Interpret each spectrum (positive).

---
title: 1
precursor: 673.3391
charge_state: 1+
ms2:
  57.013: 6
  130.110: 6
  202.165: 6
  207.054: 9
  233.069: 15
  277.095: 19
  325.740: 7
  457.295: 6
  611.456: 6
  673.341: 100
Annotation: Ion formula probably C28H58KO15+. Another ion of the same compound would help confirm this. Retention 451 s.

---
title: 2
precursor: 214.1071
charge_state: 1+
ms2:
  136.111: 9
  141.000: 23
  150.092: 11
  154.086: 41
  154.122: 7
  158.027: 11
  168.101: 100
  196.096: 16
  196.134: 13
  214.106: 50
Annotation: Mass differences fit H2O to 196.096, CH2O2 to 168.101, C2H4O2 to 154.086, CH2O2 + H2O to 150.092. [M+H]+ of C10H15NO4; a weak lead is kainic acid, C=C(C)C1CNC(C(=O)O)C1CC(=O)O or something close to it. Likely class: Carboxylic acids and derivatives. Estimated probability 0.52. Retention 98 s.
Candidates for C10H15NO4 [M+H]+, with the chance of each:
0.47 kainic acid, C=C(C)C1CNC(C(=O)O)C1CC(=O)O
0.19 CC1(C)OC(=O)CC2C(C(=O)O)NCC21
0.34 something else

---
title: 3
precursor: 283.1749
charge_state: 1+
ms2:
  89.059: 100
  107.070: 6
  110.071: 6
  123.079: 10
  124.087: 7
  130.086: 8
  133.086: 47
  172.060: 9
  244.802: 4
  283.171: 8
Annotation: [M+H]+ of C12H26O7; probably Hexaethylene glycol, OCCOCCOCCOCCOCCOCCO or a near isomer. Likely class: Organooxygen compounds. Estimated probability 0.88. Retention 271 s.
Candidates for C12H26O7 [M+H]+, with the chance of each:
0.47 Hexaethylene glycol, OCCOCCOCCOCCOCCOCCO
0.53 something else

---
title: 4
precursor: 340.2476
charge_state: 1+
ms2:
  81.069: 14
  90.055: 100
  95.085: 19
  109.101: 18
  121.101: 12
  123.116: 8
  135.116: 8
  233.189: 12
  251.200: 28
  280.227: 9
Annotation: Tentatively the lipid FA 16:2;O amide of alanine (C19H33NO4, [M+H]+). Estimated probability 0.67. Retention 579 s.

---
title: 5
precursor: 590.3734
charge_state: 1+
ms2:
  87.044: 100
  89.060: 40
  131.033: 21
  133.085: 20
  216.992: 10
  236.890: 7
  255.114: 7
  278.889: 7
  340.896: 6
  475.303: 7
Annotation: C26H56NO13+; most likely C26H52O13 as [M+NH4]+. No structure assigned. A better scan would help confirm this. Estimated probability 0.88. Retention 486 s.
Candidates, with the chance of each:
0.17 CC(C)(C)OC(=O)COCCOCCOCCOCCOCCOCCOCCOCCOCCOCCO as [M+NH4]+
0.07 NCCOCCOCCOCCOCCOCCOCCOCCOCCOCCOCCOCCOCCO as [M+H]+
0.04 CCOCCOCCOCCOCCOCCOCCOCCOCCOCCOCCOCCC(=O)OC as [M+NH4]+
0.03 OCCOCCOCCOCCOCCOCCNCCOCCOCCOCCOCCOCCOCCO as [M+H]+
0.03 C1COCCOCCOCCOCCOCCOCCOCCOCCOCCOCCOCCOCCO1 as [M+NH4]+
0.66 something else

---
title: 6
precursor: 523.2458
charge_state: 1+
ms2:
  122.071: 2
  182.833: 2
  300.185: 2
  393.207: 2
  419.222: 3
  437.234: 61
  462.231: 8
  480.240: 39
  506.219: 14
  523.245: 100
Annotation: Mass differences fit NH3 to 506.219, HNCO to 480.240. Candidate ion formulas, none certain: C26H39N2O7S+ (score 0.52, explains 74%). The first would be C26H35NO7S as [M+NH4]+. Assuming C26H39N2O7S+: fragments: 506.219 C26H36NO7S+, 480.240 C25H38NO6S+, 462.231 C25H36NO5S+, 437.234 C24H37O5S+, 393.207 C22H33O4S+. Retention 373 s.

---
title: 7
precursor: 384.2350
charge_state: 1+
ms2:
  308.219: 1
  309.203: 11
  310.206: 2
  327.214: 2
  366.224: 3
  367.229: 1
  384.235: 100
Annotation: Mass differences fit H2O to 366.224, C2H5NO2 to 309.203. Fragment formulas: 366.224 C18H33NNaO5+, 327.214 C16H32NaO5+, 309.203 C16H30NaO4+, 308.219 C16H31NNaO3+. C18H35NNaO6+; most likely C18H35NO6 as [M+Na]+. No structure assigned. Estimated probability 0.79. Retention 515 s.
Candidates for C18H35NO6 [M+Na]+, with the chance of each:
0.20 O=C(O)CNC(=O)CCCCCCCC(O)C(O)CCCCCCO (in silico)
0.80 something else

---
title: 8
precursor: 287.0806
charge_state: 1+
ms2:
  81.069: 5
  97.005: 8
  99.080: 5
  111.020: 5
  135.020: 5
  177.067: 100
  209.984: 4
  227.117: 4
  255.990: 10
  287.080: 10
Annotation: Fragment formulas: 177.067 C7H14O3P+, 111.020 C2H8O3P+, 99.080 C6H11O+, 97.005 CH6O3P+. Likely CCC1(COP(C)(=O)OC)COP(C)(=O)OC1 (C9H20O6P2, [M+H]+). Likely class: Organooxygen compounds. Estimated probability 0.76. Retention 261 s.
Candidates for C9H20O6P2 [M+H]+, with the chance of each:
0.76 CCC1(COP(C)(=O)OC)COP(C)(=O)OC1
0.24 something else

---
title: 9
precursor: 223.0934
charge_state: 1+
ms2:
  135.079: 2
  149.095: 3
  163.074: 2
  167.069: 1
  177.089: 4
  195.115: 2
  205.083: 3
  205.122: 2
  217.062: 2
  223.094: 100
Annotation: Mass differences fit H2O to 205.083, CH2O2 to 177.089. Fragments: 205.083 C10H14NaO3+, 177.089 C9H14NaO2+, 163.074 C10H11O2+, 149.095 C10H13O+. Ion formula probably C10H16NaO4+. Retention 350 s.

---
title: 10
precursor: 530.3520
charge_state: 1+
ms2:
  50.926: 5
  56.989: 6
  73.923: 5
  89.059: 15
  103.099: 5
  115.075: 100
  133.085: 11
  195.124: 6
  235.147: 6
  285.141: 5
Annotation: C24H52NO11+; most likely C24H48O11 as [M+NH4]+. No structure assigned. Likely class: Fatty Acyls. A better scan would help confirm this. Estimated probability 0.90. Retention 591 s.
Candidates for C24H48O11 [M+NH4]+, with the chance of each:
0.16 O=C(CCCCCCCO)OCCOCCOCCOCCOCCOCCOCCOCCO (in silico)
0.84 something else

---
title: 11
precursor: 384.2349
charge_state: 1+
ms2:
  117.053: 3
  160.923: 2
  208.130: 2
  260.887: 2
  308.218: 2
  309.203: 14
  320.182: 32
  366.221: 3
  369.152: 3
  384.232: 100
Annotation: Mass differences fit C2H5NO2 to 309.203. Retention 576 s.

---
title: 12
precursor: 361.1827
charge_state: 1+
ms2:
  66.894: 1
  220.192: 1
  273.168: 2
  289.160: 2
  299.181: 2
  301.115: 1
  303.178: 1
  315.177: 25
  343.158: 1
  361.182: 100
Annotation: Mass differences fit CH2O2 to 315.177. Fragment formulas: 315.177 C14H28NaO6+, 299.181 C14H28NaO5+, 289.160 C12H26NaO6+. C15H30NaO8+; most likely C15H30O8 as [M+Na]+. No structure assigned. Estimated probability 0.89. Retention 419 s.
Candidates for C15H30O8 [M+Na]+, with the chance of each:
0.15 CCOCCOCCOCCOCCOCCOCCC(=O)O
0.85 something else

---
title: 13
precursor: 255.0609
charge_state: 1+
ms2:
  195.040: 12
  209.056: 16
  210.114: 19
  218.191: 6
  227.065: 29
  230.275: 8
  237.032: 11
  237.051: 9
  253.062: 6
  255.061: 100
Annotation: Mass differences fit H2O to 237.051, CO to 227.065, CH2O2 to 209.056, C2H4O2 to 195.040. Ion formula probably C10H11N2O6+. A better scan would help confirm this. Retention 245 s.

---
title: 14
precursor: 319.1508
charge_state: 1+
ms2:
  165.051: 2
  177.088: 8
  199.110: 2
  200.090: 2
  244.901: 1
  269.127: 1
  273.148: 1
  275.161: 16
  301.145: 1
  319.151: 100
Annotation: Mass differences fit CO2 to 275.161. Main product ions: 275.161 C15H24NaO3+, 177.088 C9H14NaO2+. Ion formula probably C16H24NaO5+. Estimated probability 0.61. Retention 597 s.

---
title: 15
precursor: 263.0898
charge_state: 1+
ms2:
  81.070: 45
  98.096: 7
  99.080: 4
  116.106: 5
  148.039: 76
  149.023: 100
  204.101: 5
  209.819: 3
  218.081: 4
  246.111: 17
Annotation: Low-mass fragments fit 98.096 C6H12N+, 81.070 C6H9+. Retention 263 s.

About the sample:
Source given for the study: environmental samples
MS platform: Q Exactive
Preparation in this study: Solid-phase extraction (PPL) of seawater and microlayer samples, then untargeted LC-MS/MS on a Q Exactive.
Run details: setting: seaspray mesocosm; extract: solid-phase extraction (PPL); material: sea surface microlayer
Title: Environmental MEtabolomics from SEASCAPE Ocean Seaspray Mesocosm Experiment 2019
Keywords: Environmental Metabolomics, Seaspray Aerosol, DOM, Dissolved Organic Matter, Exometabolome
